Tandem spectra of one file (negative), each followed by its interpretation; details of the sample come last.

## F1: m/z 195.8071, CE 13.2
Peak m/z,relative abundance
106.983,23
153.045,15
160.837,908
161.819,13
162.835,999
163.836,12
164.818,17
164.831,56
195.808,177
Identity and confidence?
Reads as inorganic or metal-containing ion. It comes off at 6.4 min.

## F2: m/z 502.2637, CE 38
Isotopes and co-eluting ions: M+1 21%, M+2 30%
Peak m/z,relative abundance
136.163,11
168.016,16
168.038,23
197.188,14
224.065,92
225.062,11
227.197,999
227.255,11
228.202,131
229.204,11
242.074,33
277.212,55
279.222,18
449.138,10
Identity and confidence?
Tentative composition C22H46ClNO7P-. This scan alone may not settle the call. Much of the strong signal is not assigned to this ion. It comes off at 8.2 min.

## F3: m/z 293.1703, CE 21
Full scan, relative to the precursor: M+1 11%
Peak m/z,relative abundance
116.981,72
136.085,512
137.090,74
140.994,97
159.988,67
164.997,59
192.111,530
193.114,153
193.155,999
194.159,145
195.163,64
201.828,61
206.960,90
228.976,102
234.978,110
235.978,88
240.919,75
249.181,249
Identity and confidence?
Precursor loses CO2 to 249.181. Formula candidates: C12H25N2O6- 0.46. It comes off at 5.9 min.

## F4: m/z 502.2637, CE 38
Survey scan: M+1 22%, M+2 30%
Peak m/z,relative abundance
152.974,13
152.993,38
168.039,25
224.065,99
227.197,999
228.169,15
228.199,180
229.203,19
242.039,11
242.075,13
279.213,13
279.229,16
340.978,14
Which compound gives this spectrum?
Tentative composition C22H46ClNO7P-. This scan alone may not settle the call. Much of the strong signal is not assigned to this ion. It comes off at 8.0 min.

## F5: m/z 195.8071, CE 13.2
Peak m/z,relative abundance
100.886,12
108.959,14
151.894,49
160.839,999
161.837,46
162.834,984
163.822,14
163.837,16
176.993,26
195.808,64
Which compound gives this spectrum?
Reads as inorganic or metal-containing ion. It comes off at 6.6 min.

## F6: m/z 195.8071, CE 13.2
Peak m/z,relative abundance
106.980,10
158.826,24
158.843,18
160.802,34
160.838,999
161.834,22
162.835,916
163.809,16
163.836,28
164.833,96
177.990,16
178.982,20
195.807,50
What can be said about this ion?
Reads as inorganic or metal-containing ion. It comes off at 8.3 min.

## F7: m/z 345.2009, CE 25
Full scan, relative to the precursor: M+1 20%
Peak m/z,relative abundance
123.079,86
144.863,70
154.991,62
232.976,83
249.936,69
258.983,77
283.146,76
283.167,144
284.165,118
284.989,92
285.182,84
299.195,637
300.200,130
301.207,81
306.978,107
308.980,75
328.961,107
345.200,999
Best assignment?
Tentative composition C16H29N2O6-. It comes off at 6.4 min.

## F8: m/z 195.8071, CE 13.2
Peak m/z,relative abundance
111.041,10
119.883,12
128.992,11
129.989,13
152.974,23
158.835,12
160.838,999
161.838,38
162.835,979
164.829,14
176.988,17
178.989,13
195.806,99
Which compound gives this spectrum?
Reads as inorganic or metal-containing ion. It comes off at 8.0 min.

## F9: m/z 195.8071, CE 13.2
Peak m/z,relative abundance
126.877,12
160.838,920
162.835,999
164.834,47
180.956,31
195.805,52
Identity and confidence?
Reads as inorganic or metal-containing ion. It comes off at 6.2 min.

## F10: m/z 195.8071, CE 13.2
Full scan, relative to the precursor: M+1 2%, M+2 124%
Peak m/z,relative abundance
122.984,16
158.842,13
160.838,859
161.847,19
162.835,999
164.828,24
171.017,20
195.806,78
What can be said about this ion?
Reads as inorganic or metal-containing ion. It comes off at 5.6 min.

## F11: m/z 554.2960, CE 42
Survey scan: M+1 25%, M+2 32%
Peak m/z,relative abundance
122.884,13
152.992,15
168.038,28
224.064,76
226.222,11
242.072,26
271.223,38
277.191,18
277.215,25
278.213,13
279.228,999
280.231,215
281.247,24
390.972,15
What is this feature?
Tentative composition C26H50ClNO7P-. This scan alone may not settle the call. Much of the strong signal is not assigned to this ion. It comes off at 8.3 min.

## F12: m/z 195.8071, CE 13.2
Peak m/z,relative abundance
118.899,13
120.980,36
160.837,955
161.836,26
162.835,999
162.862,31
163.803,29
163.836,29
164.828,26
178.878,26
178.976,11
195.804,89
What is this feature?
Reads as inorganic or metal-containing ion. It comes off at 7.4 min.

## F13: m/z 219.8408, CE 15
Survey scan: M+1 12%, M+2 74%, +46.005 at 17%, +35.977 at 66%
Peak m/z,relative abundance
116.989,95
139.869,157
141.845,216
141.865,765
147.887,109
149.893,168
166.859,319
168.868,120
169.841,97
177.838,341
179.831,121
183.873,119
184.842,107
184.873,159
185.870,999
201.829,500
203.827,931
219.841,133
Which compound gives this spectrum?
Reads as inorganic or metal-containing ion. It comes off at 5.8 min.

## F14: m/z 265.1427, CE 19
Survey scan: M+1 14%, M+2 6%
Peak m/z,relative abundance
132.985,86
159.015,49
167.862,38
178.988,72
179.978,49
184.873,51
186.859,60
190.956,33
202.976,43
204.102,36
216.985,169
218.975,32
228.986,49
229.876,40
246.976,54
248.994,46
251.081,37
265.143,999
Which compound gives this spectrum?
Tentative composition C15H21O4-. It comes off at 8.3 min.

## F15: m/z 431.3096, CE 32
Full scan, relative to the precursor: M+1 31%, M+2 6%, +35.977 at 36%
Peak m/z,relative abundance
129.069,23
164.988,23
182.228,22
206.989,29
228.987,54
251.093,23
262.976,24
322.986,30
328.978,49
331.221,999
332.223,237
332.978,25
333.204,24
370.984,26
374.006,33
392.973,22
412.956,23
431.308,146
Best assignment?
Formula candidates: C22H43N2O6- 0.17. It comes off at 8.4 min.

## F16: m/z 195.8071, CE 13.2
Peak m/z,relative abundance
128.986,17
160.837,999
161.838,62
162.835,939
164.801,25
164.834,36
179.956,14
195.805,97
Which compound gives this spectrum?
Reads as inorganic or metal-containing ion. It comes off at 6.0 min.

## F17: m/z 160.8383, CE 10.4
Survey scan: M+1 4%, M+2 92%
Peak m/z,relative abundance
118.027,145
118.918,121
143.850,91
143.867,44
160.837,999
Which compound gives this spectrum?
Reads as inorganic or metal-containing ion. It comes off at 6.0 min.

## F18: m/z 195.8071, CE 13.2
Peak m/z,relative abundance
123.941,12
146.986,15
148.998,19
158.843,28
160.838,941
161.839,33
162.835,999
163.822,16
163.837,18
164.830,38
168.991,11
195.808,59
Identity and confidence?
Reads as inorganic or metal-containing ion. It comes off at 7.8 min.

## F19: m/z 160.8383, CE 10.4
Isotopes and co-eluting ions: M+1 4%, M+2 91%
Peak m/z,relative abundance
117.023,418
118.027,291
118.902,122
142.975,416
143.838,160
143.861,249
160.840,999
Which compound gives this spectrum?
Reads as inorganic or metal-containing ion. This scan alone may not settle the call. It comes off at 6.2 min.

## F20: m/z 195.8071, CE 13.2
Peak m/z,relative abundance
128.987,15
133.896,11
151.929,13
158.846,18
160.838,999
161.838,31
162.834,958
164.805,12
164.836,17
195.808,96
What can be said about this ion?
Reads as inorganic or metal-containing ion. It comes off at 7.0 min.

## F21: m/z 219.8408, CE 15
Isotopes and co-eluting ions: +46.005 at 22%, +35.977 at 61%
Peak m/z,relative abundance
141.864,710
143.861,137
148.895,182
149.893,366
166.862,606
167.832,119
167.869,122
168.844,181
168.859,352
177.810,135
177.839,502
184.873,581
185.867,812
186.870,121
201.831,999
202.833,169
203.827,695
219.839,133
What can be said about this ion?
Reads as inorganic or metal-containing ion. This scan alone may not settle the call. It comes off at 6.1 min.

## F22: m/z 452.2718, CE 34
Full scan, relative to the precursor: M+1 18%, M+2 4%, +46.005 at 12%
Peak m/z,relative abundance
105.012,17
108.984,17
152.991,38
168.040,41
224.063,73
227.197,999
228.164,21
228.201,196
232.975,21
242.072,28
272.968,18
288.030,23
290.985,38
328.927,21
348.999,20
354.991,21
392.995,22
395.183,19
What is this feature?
The ion is C21H43NO7P-. Much of the strong signal is not assigned to this ion. It comes off at 8.0 min.

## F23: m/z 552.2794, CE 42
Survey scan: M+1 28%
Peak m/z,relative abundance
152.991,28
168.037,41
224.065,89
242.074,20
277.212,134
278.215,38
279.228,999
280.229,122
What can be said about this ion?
Tentative composition C24H49ClNNaO7P-. This ion alone may not settle the call. It comes off at 8.3 min.
Annotated peaks: 279.228 C16H32NaO2-; 277.212 C16H30NaO2-; 224.065 C5H16NNaO5P-

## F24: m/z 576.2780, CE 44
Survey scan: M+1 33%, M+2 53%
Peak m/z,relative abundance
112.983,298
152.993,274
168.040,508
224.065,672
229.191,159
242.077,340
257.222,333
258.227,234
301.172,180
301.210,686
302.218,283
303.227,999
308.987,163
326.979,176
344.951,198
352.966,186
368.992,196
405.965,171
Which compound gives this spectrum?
Tentative composition C26H49ClNNaO7P-. This ion alone may not settle the call. It comes off at 8.3 min.

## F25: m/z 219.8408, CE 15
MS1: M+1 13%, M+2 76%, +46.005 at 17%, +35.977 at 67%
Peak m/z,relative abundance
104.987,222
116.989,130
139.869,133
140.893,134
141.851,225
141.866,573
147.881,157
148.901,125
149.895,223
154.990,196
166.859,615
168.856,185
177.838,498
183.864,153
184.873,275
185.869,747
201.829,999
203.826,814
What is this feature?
Reads as inorganic or metal-containing ion. This scan alone may not settle the call. It comes off at 5.6 min.

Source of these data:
Sample origin: Homo sapiens
Instrument: Agilent 6550 QTOF
Clinical group: unexplained infertility
Material: follicular fluid
Method: RPLC negative mode
Run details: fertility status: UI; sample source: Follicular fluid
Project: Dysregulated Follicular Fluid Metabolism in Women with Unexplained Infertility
